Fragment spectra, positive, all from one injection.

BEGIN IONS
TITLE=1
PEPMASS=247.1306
247.1324 100 C15H19O3+ precursor
149.0598 29 C9H9O2+ (C6H10O lost)
201.1277 15 C14H17O+ (CH2O2 lost)
219.1382 12 C14H19O2+ (CO lost)
125.0598 10 C7H9O2+ (C8H10O lost)
229.1589 10
135.0806 9 C9H11O+ (C6H8O2 lost)
229.1225 9 C15H17O2+ (H2O lost)
149.0962 7 C10H13O+ (C5H6O2 lost)
173.0961 6 C12H13O+ (C3H6O2 lost)
191.1073 6 C12H15O2+ (C3H4O lost)
177.0915 4 C11H13O2+ (C4H6O lost)
151.0755 4 C9H11O2+ (C6H8O lost)
189.0910 4 C12H13O2+ (C3H6O lost)
219.0573 3
187.1117 3 C13H15O+ (C2H4O2 lost)
206.9771 3
137.0960 3 C9H13O+ (C6H6O2 lost)
124.0868 2
205.1229 2 C13H17O2+ (C2H2O lost)
175.1123 2 C12H15O+ (C3H4O2 lost)
189.1272 2 C13H17O+ (C2H2O2 lost)
END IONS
Tentative composition C15H19O3+. Elutes at 377 s.

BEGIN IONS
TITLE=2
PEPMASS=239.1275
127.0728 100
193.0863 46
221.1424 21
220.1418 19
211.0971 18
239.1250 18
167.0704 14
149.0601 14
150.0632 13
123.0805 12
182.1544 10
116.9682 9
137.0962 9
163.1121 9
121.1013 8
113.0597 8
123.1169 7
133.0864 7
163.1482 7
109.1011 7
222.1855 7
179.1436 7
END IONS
Likely formula C13H18O4 ([M+H]+, ion C13H19O4+). Elutes at 393 s.

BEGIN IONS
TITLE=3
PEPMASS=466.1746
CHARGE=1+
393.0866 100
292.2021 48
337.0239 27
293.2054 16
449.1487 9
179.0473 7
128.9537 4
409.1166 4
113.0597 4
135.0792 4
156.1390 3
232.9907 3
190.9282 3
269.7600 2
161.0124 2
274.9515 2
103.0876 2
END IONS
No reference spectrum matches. No formula scored well. Elutes at 389 s.

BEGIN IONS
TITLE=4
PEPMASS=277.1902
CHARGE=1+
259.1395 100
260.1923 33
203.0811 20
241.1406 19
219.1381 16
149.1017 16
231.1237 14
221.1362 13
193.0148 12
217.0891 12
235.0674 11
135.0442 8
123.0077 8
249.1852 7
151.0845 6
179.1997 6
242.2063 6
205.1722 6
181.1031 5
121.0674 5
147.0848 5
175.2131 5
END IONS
Tentative composition C16H25N2O2+. A better scan would help confirm this. Much of the strong signal is not assigned to this ion. Elutes at 374 s.

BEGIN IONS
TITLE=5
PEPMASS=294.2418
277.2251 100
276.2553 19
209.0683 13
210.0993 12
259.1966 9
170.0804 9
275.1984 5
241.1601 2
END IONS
Tentative composition C18H32NO2+. A better scan would help confirm this. Much of the strong signal is not assigned to this ion. Elutes at 471 s.

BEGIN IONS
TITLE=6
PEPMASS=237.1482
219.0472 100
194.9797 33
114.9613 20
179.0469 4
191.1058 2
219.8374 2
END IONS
Composition C14H21O3+; not identified further. A better scan would help confirm this. Much of the strong signal is not assigned to this ion. Elutes at 375 s.

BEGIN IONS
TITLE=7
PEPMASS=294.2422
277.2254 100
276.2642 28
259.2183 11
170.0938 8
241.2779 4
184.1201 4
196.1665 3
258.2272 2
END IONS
Composition C18H32NO2+; not identified further. A better scan would help confirm this. Much of the strong signal is not assigned to this ion. Elutes at 413 s.

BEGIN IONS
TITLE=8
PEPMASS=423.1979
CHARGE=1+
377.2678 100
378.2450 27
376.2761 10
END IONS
Tentative composition C20H32NaO8+. This ion alone may not settle the call. Much of the strong signal is not assigned to this ion. Elutes at 425 s.

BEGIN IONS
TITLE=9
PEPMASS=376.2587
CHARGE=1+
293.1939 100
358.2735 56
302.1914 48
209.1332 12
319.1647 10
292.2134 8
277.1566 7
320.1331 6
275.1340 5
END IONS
Composition C21H34N3O3+; not identified further. A better scan would help confirm this. Elutes at 414 s.

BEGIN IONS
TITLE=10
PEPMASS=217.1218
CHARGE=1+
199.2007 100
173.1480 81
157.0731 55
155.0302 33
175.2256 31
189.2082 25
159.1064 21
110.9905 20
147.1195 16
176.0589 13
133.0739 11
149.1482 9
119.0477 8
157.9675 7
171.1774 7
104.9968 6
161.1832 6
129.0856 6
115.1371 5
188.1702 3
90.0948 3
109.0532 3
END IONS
Tentative composition C14H17O2+. A better scan would help confirm this. Much of the strong signal is not assigned to this ion. Elutes at 445 s.

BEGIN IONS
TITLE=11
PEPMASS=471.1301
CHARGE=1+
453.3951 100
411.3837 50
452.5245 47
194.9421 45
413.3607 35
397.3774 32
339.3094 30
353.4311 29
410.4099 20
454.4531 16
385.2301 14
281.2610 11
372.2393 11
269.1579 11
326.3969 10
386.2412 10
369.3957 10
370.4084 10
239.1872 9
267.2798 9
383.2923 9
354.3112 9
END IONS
Tentative composition C19H30NaO8P2+. This ion alone may not settle the call. Much of the strong signal is not assigned to this ion. Elutes at 391 s.

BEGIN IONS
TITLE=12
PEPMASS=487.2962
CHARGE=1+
375.1724 100 C21H28O4P+ (C8H16 lost)
319.1096 18 C17H20O4P+ (C12H24 lost)
431.2346 14 C25H36O4P+ (C4H8 lost)
371.2055 2
END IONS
[M+H]+ of C29H43O4P; best candidate, uncertain: CC(C)(C)c1cc2c(c(C(C)(C)C)c1)OP(=O)(O)Oc1c(cc(C(C)(C)C)cc1C(C)(C)C)C2. Elutes at 379 s.
Ranked candidates for C29H43O4P [M+H]+: CC(C)(C)c1cc2c(c(C(C)(C)C)c1)OP(=O)(O)Oc1c(cc(C(C)(C)C)cc1C(C)(C)C)C2 53%; CC(C)(C)c1ccc2c(C(C)(C)C)c1Cc1c(C(C)(C)C)ccc(c1C(C)(C)C)OP(=O)(O)O2 4%; COP1(=O)Oc2c(cc(C(C)(C)C)cc2C(C)(C)C)-c2cc(C(C)(C)C)cc(C(C)(C)C)c2O1 4%; CC(C)(C)c1cc2c(c(C(C)(C)C)c1)Cc1c(cc(C(C)(C)C)cc1C(C)(C)C)OP(=O)(O)O2 4%; none of these 35%

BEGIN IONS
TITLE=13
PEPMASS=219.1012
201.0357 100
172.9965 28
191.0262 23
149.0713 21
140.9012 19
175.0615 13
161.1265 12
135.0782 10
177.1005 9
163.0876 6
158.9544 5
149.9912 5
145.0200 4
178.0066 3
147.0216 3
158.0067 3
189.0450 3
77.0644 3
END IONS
Composition C13H15O3+; not identified further. A better scan would help confirm this. Much of the strong signal is not assigned to this ion. Elutes at 382 s.

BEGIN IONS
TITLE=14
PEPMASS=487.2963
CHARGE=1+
375.1723 100 C21H28O4P+ (C8H16 lost)
319.1095 18 C17H20O4P+ (C12H24 lost)
431.2344 13 C25H36O4P+ (C4H8 lost)
END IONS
[M+H]+ of C29H43O4P; best candidate, uncertain: CC(C)(C)c1cc2c(c(C(C)(C)C)c1)OP(=O)(O)Oc1c(cc(C(C)(C)C)cc1C(C)(C)C)C2. Class: Organic phosphoric acids and derivatives. Elutes at 445 s.
Ranked candidates for C29H43O4P [M+H]+: CC(C)(C)c1cc2c(c(C(C)(C)C)c1)OP(=O)(O)Oc1c(cc(C(C)(C)C)cc1C(C)(C)C)C2 54%; CC(C)(C)c1ccc2c(C(C)(C)C)c1Cc1c(C(C)(C)C)ccc(c1C(C)(C)C)OP(=O)(O)O2 4%; COP1(=O)Oc2c(cc(C(C)(C)C)cc2C(C)(C)C)-c2cc(C(C)(C)C)cc(C(C)(C)C)c2O1 4%; CC(C)(C)c1cc2c(c(C(C)(C)C)c1)Cc1c(cc(C(C)(C)C)cc1C(C)(C)C)OP(=O)(O)O2 4%; none of these 34%

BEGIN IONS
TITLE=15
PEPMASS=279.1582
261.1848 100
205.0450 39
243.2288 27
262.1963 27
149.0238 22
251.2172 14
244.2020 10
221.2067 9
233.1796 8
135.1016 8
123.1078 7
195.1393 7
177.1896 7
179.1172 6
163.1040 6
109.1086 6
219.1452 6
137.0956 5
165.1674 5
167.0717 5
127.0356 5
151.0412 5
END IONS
Tentative composition C16H23O4+. Much of the strong signal is not assigned to this ion. Elutes at 412 s.

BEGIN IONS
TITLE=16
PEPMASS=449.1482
393.0869 100 C15H23O8P2+ (C4H8 lost)
337.0242 31 C11H15O8P2+ (C8H16 lost)
449.1493 17 C19H31O8P2+ precursor
260.9928 5 C5H11O8P2+ (C14H20 lost)
END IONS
Tentative composition C19H31O8P2+. A better scan would help confirm this. Elutes at 388 s.
Ranked candidates for C19H30O8P2 [M+H]+: CC(C)(C)c1ccc(OP2(=O)OCC3(COP(=O)(O)OC3)CO2)c(C(C)(C)C)c1 32%; none of these 68%

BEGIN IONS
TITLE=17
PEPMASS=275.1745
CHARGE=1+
219.1263 100 C13H17NO2+•
257.1624 47
247.1899 18
217.1483 10
233.1606 9
229.1138 9
258.2358 8
215.1233 7
153.1963 7
149.0464 6
189.0833 6
131.9622 5
133.0240 5
218.2126 4
239.2794 4
177.2292 4
163.1645 3
191.1209 3
71.0822 2
88.0091 2
161.0116 2
END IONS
Tentative composition C16H23N2O2+. Elutes at 433 s.

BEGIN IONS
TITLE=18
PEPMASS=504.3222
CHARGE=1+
375.1723 100 C21H28O4P+ (C8H19N lost)
431.2345 62 C25H36O4P+ (C4H11N lost)
487.2975 18 C29H44O4P+ (NH3 lost)
319.1095 8 C17H20O4P+ (C12H27N lost)
128.1072 4
377.2625 2
END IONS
Tentative composition C29H47NO4P+. Elutes at 429 s.
Ranked candidates for C29H43O4P [M+NH4]+: CC(C)(C)c1cc2c(c(C(C)(C)C)c1)OP(=O)(O)Oc1c(cc(C(C)(C)C)cc1C(C)(C)C)C2 47%; none of these 53%

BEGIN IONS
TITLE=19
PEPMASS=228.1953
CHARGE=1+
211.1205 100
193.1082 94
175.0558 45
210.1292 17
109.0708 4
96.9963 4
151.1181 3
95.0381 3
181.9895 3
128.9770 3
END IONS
Composition C13H26NO2+; not identified further. A better scan would help confirm this. Much of the strong signal is not assigned to this ion. Elutes at 408 s.

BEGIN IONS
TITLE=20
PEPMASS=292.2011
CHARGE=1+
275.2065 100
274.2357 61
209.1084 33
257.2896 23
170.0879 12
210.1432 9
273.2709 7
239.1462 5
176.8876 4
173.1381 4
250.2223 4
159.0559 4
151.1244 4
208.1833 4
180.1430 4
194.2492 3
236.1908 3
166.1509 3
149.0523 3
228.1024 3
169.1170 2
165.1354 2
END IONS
Tentative composition C16H26N3O2+. A better scan would help confirm this. Much of the strong signal is not assigned to this ion. Elutes at 431 s.

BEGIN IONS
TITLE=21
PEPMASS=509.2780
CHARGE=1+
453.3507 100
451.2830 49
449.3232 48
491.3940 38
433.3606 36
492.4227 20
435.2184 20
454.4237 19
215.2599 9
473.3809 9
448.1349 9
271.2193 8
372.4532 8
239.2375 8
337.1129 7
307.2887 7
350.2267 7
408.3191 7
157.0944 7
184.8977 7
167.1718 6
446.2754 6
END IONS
Tentative composition C29H43NaO4P+. This ion alone may not settle the call. Elutes at 401 s.

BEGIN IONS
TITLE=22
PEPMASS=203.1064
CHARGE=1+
203.1072 100 C13H15O2+ precursor
175.0756 15 C11H11O2+ (C2H4 lost)
155.1308 2
175.1115 2 C12H15O+ (CO lost)
147.0807 1 C10H11O+ (C3H4O lost)
128.9537 1
140.1071 1
112.0758 1
133.0651 1 C9H9O+ (C4H6O lost)
121.0431 1
142.1593 1
161.0964 1 C11H13O+ (C2H2O lost)
123.1168 1
185.1329 1
161.1328 1
END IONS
Tentative composition C13H15O2+. This ion alone may not settle the call. Elutes at 382 s.

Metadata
Organism or sample type: Homo sapiens
Mass spectrometer: LTQ Orbitrap Velos
Preparation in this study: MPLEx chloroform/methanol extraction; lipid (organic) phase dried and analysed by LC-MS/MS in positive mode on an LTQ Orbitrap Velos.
Sample metadata: method: lipidomics, positive mode; material: Calu-3 2B4 cells; treatment: MERS-CoV delta16 mutant infection; time: 12 hours
Project: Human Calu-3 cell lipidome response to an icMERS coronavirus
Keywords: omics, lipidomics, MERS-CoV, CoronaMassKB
